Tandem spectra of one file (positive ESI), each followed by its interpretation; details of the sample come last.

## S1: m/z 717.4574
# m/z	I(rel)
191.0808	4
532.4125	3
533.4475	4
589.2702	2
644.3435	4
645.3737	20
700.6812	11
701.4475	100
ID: Ion formula probably C42H61N4O6+. A better scan would help confirm this. Much of the strong signal is not assigned to this ion. RT 27.6 min.

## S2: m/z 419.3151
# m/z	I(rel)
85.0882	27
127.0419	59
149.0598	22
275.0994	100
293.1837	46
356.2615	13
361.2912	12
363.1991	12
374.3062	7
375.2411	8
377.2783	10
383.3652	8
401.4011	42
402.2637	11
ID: Ion formula probably C26H43O4+. A better scan would help confirm this. Much of the strong signal is not assigned to this ion. RT 27.6 min.

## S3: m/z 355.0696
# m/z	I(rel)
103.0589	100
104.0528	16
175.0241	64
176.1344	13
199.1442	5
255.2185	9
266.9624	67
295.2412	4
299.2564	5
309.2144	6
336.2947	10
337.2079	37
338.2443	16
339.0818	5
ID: Likely siloxane background ion. A better scan would help confirm this. RT 27.8 min.

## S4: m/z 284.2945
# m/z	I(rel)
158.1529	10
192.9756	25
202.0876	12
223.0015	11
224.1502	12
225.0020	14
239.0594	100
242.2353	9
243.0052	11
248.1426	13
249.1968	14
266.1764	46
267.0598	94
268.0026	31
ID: Ion formula probably C18H38NO+. Much of the strong signal is not assigned to this ion. RT 27.8 min.

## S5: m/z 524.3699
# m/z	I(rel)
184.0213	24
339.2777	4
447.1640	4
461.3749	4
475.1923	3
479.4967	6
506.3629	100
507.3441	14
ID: Ion formula C26H55NO7P+; adduct and structure open. A better scan would help confirm this. RT 27.9 min.

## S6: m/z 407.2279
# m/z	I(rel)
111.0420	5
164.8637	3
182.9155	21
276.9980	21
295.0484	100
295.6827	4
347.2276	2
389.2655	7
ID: Ion formula C20H39O4S2+; adduct and structure open. A better scan would help confirm this. Much of the strong signal is not assigned to this ion. RT 27.9 min.

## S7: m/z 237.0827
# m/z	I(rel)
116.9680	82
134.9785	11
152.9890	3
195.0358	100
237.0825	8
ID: Reads as calcium adduct ion (CaC8H21O3S+). RT 28.1 min.

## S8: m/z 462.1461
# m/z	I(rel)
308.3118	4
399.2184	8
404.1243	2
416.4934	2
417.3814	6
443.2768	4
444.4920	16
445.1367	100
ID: Likely siloxane background ion. A better scan would help confirm this. RT 28.2 min.

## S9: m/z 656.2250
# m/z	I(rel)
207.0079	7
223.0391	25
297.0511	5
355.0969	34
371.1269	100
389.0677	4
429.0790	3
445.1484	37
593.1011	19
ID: Likely siloxane background ion. A better scan would help confirm this. RT 28.2 min.

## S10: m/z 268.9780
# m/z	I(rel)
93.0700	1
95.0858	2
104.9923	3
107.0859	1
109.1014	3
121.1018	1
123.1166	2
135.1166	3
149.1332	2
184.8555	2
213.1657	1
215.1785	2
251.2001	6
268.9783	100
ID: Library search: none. No formula scored well. RT 28.3 min.

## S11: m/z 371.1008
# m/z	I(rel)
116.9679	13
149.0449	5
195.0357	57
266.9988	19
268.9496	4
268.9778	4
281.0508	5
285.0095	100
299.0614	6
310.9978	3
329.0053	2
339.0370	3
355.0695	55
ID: Likely siloxane background ion. RT 28.4 min.

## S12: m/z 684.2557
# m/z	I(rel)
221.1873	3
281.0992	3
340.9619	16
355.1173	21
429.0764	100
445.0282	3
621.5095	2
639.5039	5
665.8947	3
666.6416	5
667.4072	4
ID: Likely siloxane background ion. A better scan would help confirm this. RT 28.4 min.

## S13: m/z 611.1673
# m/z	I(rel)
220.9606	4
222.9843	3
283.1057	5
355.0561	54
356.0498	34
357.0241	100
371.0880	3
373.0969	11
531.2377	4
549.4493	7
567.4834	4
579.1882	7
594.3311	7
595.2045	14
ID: Likely siloxane background ion. A better scan would help confirm this. RT 28.5 min.

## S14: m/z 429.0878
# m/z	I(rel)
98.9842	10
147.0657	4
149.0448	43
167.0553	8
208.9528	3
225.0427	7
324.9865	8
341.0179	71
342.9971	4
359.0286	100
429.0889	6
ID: Likely siloxane background ion. RT 28.5 min.

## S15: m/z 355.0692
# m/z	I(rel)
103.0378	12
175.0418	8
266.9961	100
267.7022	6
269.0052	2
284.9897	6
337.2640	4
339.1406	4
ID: Likely siloxane background ion. A better scan would help confirm this. RT 28.9 min.

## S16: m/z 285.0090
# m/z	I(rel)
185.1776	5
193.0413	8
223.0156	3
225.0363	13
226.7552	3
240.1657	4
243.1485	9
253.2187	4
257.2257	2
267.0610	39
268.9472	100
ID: Likely inorganic or metal-containing ion. A better scan would help confirm this. RT 28.9 min.

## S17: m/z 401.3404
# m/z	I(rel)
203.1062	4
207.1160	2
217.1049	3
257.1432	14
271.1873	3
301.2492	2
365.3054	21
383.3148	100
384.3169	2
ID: Ion formula C27H45O2+; adduct and structure open. A better scan would help confirm this. Much of the strong signal is not assigned to this ion. RT 29.0 min.

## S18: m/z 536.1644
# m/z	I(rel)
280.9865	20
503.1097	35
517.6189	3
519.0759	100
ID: Likely siloxane background ion. A better scan would help confirm this. RT 29.2 min.

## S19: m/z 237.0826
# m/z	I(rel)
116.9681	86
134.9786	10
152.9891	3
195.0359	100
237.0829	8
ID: Reads as calcium adduct ion (CaC8H21O3S+). RT 29.3 min.

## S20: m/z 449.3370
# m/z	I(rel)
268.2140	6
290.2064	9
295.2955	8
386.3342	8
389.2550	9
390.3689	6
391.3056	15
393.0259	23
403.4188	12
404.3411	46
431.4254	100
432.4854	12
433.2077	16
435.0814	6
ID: Ion formula probably C26H45N2O4+. A better scan would help confirm this. Much of the strong signal is not assigned to this ion. RT 29.8 min.

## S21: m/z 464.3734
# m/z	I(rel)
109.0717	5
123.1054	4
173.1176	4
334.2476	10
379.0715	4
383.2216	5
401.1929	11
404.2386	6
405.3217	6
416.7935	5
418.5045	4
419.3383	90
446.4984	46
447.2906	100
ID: Ion formula C28H50NO4+; adduct and structure open. A better scan would help confirm this. Much of the strong signal is not assigned to this ion. RT 29.9 min.

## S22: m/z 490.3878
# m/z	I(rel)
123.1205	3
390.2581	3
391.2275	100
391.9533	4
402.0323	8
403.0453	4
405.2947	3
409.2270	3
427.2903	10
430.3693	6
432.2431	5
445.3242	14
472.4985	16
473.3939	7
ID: Ion formula probably C30H52NO4+. Much of the strong signal is not assigned to this ion. RT 29.9 min.

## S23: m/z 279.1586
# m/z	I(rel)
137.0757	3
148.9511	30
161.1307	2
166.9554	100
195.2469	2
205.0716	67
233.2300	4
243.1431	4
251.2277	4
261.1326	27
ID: Ion formula C16H23O4+; adduct and structure open. A better scan would help confirm this. Much of the strong signal is not assigned to this ion. RT 30.0 min.

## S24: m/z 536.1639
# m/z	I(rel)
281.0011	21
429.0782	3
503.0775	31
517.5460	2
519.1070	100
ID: Likely siloxane background ion. A better scan would help confirm this. RT 30.2 min.

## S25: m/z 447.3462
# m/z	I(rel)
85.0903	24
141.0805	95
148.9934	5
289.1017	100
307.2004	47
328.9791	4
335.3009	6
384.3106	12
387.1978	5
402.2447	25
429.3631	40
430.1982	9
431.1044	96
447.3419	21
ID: Ion formula probably C28H47O4+. A better scan would help confirm this. Much of the strong signal is not assigned to this ion. RT 30.3 min.

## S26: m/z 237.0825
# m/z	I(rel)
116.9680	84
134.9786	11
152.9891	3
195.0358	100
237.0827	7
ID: Reads as calcium adduct ion (CaC8H21O3S+). RT 30.3 min.

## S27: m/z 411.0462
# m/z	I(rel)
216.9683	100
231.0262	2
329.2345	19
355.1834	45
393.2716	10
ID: Likely inorganic or metal-containing ion. A better scan would help confirm this. RT 30.3 min.

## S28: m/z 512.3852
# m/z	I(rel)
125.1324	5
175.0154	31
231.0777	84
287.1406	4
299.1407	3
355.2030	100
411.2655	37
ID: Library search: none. Tentative formulas, best first: C29H55NO4P+ (score 0.48, explains 97%). Fragments with one fitting formula: 125.1324 C9H17+. RT 30.4 min.

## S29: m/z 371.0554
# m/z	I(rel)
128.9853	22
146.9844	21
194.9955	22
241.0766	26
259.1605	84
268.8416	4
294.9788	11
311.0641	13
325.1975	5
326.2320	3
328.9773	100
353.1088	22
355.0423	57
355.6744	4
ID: Likely metal adduct ion. A better scan would help confirm this. RT 30.6 min.

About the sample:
Species: Mus musculus
MS platform: LTQ Orbitrap Velos Pro
Material: lung
Time: 7 days
Method: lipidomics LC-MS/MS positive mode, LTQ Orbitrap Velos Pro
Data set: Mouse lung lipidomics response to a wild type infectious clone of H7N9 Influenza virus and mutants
Tags: omics, lipidomics, H7N9
